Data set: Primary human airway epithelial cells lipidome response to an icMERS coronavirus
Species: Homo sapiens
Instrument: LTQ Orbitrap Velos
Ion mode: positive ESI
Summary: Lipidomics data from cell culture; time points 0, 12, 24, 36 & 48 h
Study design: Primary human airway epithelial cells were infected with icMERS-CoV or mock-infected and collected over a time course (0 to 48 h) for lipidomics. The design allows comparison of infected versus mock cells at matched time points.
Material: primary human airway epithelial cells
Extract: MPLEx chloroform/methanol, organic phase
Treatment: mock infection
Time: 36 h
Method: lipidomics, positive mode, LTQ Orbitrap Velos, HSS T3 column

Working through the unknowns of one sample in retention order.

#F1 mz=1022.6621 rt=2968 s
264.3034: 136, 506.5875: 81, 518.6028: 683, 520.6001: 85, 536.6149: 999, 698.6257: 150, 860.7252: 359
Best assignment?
Ion formula probably C52H96NO18+. A better scan would help confirm this. Much of the strong signal is not assigned to this ion.

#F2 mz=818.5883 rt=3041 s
184.0693: 92, 536.4249: 49 (C32H59NO3P+), 633.7854: 196, 635.4784: 999 (C37H65NO7+•), 636.3525: 41, 646.7369: 70, 688.6675: 53, 717.7048: 44, 720.1591: 47, 747.6946: 42, 758.6987: 107, 759.5879: 487 (C43H84O8P+ loss of CHNO2), 760.6556: 127, 761.7385: 41, 782.7489: 53, 800.6591: 760, 801.7362: 200
Which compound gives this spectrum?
Ion formula probably C44H85NO10P+. Class: Glycerophospholipids. (p = 0.55)

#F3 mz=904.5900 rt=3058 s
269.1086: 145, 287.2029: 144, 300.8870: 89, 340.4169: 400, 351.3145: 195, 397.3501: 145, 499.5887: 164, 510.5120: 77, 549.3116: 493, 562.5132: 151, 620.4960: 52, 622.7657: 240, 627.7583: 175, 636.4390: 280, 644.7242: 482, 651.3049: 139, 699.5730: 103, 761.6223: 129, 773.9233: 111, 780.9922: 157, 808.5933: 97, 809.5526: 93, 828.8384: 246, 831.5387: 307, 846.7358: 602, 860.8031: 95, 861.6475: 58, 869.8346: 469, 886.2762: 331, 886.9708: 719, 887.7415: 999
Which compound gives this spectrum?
Ion formula probably C47H87NO13P+. Much of the strong signal is not assigned to this ion.

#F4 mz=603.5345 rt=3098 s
91.0542: 45 (C7H7+), 93.0699: 167 (C7H9+), 95.0856: 999 (C7H11+), 97.1012: 405 (C7H13+), 107.0855: 166 (C8H11+), 109.1012: 601 (C8H13+), 111.0805: 49 (C7H11O+), 111.1167: 128 (C8H15+), 113.0961: 52 (C7H13O+), 121.1011: 400 (C9H13+), 123.1168: 252 (C9H15+), 133.1008: 46 (C10H13+), 135.1167: 338 (C10H15+), 137.1323: 115 (C10H17+), 139.1114: 59 (C9H15O+), 147.1170: 48 (C11H15+), 149.1323: 165 (C11H17+), 151.1478: 88 (C11H19+), 153.1275: 47 (C10H17O+), 163.1479: 63 (C12H19+), 165.1634: 63 (C12H21+), 239.2366: 64 (C16H31O+), 247.2417: 114 (C18H31+), 265.2522: 214 (C18H33O+), 291.2682: 99 (C20H35O+), 603.5338: 690 (precursor)
Which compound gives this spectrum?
Ion C39H71O4+, likely [M+H-H2O]+ of C39H72O5; structure open. Class: Glycerolipids. (p = 0.89)

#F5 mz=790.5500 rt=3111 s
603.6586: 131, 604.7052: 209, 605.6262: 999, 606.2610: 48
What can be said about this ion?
Ion formula probably C42H79NO10P+. What was isolated is the M+2 isotope of that ion.

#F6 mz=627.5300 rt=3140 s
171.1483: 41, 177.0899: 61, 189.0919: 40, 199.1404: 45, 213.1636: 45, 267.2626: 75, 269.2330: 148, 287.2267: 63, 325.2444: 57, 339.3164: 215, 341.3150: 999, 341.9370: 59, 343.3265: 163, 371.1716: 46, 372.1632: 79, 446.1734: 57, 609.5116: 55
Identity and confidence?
Composition C41H71O4+; not identified further. A better scan would help confirm this. Much of the strong signal is not assigned to this ion.

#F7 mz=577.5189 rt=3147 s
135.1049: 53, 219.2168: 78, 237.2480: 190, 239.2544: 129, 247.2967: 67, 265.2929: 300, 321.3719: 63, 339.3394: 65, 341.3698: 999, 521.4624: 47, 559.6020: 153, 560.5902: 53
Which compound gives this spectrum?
Composition C37H69O4+; not identified further. A better scan would help confirm this.

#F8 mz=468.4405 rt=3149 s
311.2944: 112 (C20H39O2+), 328.3209: 143 (C20H42NO2+), 368.3521: 573 (C23H46NO2+), 412.3782: 26 (C25H50NO3+ loss of C4H8), 468.4403: 999 (precursor)
Best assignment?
[M+H]+ of C29H57NO3; probably CCCCCCCCCCCCCCCCCC(=O)OCCN1C(C)(C)CC(O)CC1(C)C or a near isomer. Class: Fatty Acyls. (p = 0.74).
Structure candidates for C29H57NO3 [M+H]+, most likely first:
  CCCCCCCCCCCCCCCCCC(=O)OCCN1C(C)(C)CC(O)CC1(C)C, p=0.74
  none of these, p=0.26
